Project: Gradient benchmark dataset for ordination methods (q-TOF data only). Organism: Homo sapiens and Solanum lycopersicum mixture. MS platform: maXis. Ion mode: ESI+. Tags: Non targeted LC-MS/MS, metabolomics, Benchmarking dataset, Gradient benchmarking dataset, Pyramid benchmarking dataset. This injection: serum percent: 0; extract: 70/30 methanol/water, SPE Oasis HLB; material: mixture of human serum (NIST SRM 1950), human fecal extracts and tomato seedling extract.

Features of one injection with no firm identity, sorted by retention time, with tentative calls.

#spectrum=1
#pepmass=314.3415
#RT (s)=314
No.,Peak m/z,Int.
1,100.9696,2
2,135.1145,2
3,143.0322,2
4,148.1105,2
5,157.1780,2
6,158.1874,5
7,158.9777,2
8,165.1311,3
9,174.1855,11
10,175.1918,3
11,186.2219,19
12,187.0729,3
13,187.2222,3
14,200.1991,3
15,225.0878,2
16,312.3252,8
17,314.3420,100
The ion is C20H44NO+. A better scan would help confirm this.

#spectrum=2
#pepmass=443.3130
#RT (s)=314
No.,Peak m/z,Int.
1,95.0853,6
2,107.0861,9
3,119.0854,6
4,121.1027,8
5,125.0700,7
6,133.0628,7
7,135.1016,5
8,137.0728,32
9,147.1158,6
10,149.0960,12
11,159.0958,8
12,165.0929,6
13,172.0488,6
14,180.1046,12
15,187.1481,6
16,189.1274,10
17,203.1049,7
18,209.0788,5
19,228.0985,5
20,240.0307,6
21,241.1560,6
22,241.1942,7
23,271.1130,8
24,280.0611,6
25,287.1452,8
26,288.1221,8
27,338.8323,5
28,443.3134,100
Ion formula probably C26H44NaO4+.

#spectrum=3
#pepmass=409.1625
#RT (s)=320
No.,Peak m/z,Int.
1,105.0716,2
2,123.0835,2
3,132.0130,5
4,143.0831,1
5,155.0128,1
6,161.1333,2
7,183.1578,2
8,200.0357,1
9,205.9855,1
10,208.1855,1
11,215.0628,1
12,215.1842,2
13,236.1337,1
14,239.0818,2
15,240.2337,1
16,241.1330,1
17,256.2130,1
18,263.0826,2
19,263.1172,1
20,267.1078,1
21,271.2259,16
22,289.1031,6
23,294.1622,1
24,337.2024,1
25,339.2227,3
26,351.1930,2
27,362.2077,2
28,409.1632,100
Ion formula probably C22H26NaO6+. This ion alone may not settle the call.

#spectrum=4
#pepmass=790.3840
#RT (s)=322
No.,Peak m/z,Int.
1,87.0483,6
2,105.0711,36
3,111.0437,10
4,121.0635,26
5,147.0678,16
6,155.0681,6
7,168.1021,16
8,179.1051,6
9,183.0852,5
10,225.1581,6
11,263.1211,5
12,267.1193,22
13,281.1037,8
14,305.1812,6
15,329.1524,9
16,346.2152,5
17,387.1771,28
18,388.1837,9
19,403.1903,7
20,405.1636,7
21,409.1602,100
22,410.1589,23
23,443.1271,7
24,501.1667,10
Small ions: 168.1021 C9H14NO2+, 111.0437 C6H7O2+. Formula: undetermined. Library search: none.

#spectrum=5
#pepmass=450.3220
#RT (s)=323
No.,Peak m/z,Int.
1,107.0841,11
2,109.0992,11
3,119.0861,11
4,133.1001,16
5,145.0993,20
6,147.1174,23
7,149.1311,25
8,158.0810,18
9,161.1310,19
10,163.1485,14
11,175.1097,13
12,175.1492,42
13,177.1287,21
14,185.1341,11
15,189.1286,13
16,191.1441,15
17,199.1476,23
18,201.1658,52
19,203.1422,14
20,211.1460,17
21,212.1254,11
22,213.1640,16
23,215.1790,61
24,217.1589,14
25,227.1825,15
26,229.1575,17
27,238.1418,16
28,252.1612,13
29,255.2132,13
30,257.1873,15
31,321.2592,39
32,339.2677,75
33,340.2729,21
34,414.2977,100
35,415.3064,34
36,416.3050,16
Ion formula probably C26H44NO5+. Possibly formed in the source.
Peak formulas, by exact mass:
415.3064: C26H41NO3+•
414.2977: C26H40NO3+ loss of 2 H2O
339.2677: C24H35O+
229.1575: C16H21O+
217.1589: C15H21O+
215.1790: C16H23+
213.1640: C16H21+
203.1422: C14H19O+
199.1476: C15H19+
163.1485: C12H19+
158.0810: C7H12NO3+
149.1311: C11H17+
147.1174: C11H15+
133.1001: C10H13+
119.0861: C9H11+

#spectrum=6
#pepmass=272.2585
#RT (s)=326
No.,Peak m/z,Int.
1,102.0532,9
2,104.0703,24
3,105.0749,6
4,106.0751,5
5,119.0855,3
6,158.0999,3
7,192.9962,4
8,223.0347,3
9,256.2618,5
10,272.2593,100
Small ions: 104.0703 C4H10NO2+. Formula: undetermined. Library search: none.

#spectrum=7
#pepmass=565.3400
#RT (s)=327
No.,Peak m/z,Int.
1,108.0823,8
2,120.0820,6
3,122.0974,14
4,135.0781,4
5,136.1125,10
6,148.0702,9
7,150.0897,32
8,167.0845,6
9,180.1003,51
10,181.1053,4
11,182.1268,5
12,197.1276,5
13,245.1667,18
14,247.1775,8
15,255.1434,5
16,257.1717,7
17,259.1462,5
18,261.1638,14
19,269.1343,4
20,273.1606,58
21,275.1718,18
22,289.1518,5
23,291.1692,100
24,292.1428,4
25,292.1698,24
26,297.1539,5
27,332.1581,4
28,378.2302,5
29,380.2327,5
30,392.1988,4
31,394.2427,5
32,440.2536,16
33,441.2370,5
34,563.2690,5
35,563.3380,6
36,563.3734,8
Ion formula probably C32H45N4O5+. A better scan would help confirm this.
Peak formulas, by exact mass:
441.2370: C25H33N2O5+
440.2536: C25H34N3O4+
380.2327: C23H30N3O2+
332.1581: C17H22N3O4+
297.1539: C13H21N4O4+
292.1428: C18H18N3O+
291.1692: C16H23N2O3+
261.1638: C20H21+
259.1462: C20H19+
255.1434: C11H19N4O3+
197.1276: C10H17N2O2+
180.1003: C8H12N4O+•
167.0845: C13H11+
150.0897: C7H10N4+•
136.1125: C9H14N+

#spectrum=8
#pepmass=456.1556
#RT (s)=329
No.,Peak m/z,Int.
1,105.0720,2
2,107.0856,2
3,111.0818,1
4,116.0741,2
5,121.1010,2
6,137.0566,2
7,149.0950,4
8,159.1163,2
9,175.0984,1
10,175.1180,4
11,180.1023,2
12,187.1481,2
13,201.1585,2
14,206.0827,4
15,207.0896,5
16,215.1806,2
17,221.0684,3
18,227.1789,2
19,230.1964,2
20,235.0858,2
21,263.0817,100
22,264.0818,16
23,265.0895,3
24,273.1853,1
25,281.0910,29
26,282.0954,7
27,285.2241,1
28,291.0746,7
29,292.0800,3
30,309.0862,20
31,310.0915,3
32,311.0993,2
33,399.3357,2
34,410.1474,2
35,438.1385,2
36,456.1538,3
C26H22N3O5+; most likely C26H21N3O5 as [M+H]+. No structure assigned.
Peak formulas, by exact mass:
456.1538: C26H22N3O5+ (precursor)
309.0862: C17H13N2O4+
291.0746: C17H11N2O3+
281.0910: C16H13N2O3+
263.0817: C16H11N2O2+
Ranked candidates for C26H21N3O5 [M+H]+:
O=C(NC(Cc1ccccc1)C(=O)O)c1cc2c([nH]c3ccccc32)c(-c2ccc(CO)o2)n1 (in silico), p=0.21
something else, p=0.79

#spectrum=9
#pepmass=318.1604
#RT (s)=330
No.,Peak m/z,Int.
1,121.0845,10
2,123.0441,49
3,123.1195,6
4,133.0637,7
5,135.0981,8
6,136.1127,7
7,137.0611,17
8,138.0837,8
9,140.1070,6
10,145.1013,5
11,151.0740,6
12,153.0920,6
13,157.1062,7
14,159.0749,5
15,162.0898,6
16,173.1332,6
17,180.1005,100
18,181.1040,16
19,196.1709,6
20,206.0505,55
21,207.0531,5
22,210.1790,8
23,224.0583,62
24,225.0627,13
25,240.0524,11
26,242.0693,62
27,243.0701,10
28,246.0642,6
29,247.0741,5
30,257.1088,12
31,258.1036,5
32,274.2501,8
Small ions: 140.1070 C8H14NO+. Formula: undetermined. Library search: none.

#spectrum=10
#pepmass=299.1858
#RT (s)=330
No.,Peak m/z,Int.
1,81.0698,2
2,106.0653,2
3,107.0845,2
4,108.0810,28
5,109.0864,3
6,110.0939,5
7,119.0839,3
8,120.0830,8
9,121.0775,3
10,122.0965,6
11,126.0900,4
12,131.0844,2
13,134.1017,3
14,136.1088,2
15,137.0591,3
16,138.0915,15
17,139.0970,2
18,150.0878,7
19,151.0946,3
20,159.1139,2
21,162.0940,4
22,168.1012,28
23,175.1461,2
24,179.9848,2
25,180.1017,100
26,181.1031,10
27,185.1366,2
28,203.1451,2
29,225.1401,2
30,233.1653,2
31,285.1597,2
Small ions: 138.0915 C8H12NO+, 122.0965 C8H12N+, 108.0810 C7H10N+. Formula: undetermined. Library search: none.

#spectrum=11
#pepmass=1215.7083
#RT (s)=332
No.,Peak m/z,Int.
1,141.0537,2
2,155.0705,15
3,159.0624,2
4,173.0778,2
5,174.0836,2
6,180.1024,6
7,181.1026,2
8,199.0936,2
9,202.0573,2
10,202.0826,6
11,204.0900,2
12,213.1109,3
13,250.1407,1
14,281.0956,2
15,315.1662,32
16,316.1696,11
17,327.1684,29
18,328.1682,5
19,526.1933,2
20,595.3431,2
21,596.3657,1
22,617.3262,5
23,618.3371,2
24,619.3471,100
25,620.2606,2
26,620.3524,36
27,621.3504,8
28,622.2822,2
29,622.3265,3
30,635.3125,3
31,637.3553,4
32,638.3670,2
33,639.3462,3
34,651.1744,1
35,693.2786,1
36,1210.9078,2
Ion formula probably C66H96N8NaO12+. Some main peaks are unassigned, so the spectrum may be mixed.

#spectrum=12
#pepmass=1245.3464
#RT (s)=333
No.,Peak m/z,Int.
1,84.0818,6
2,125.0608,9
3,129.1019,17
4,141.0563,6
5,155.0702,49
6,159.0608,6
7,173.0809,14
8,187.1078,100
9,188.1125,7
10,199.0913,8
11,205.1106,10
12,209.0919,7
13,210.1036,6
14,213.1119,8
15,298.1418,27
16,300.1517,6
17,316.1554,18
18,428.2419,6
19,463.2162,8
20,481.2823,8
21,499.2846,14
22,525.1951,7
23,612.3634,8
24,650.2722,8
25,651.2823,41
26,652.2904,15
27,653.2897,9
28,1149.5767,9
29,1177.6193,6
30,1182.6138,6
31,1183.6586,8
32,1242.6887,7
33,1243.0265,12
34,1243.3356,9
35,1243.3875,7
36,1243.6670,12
Small ions: 155.0702 C8H11O3+, 129.1019 C6H13N2O+. Formula: undetermined. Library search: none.

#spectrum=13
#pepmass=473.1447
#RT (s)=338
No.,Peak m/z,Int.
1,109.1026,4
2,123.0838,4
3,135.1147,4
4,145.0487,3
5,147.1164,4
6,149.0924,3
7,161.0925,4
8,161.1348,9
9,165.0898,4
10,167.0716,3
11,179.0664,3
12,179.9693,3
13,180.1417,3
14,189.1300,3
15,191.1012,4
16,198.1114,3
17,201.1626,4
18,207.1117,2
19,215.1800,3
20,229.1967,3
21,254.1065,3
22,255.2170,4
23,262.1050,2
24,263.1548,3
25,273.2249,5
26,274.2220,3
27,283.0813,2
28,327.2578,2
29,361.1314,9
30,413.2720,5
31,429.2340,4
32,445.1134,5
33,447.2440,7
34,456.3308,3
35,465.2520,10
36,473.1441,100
The ion is C22H27ClN2NaO6+. This ion alone may not settle the call.

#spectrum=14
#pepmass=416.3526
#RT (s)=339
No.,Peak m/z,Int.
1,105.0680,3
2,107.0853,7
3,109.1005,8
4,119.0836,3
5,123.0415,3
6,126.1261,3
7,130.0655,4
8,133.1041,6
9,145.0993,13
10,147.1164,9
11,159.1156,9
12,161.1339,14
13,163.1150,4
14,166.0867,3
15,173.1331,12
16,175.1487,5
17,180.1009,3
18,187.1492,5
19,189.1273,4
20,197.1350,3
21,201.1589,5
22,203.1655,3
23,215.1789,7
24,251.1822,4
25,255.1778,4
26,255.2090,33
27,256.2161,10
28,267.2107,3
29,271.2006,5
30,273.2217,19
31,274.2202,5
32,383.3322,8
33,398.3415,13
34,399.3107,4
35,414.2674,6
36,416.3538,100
Mass differences fit H2O to 398.3415. Small ions: 147.1164 C11H15+, 109.1005 C8H13+, 107.0853 C8H11+. Formula: undetermined. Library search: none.

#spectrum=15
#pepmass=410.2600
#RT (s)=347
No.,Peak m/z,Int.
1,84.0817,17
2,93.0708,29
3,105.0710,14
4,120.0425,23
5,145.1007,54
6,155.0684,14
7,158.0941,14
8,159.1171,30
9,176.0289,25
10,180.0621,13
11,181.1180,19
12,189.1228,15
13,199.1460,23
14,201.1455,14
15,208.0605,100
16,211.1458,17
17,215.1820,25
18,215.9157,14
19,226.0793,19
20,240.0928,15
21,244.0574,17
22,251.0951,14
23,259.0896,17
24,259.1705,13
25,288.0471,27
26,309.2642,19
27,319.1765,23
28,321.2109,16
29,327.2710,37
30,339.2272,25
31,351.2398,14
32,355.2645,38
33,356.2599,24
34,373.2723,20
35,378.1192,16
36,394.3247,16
Small ions: 159.1171 C12H15+, 145.1007 C11H13+. Formula: undetermined. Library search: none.

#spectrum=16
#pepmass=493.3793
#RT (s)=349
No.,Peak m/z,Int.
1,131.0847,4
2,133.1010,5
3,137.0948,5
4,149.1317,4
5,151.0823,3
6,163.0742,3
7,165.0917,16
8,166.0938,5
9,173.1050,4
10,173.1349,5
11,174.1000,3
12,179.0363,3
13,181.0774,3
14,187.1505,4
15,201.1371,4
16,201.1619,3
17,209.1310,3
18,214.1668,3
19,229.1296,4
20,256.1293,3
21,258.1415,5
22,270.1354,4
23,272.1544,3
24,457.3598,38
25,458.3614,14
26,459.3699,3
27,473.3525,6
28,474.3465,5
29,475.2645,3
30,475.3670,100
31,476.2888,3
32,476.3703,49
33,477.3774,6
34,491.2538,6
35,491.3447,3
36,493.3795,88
Ion formula probably C32H49N2O2+.
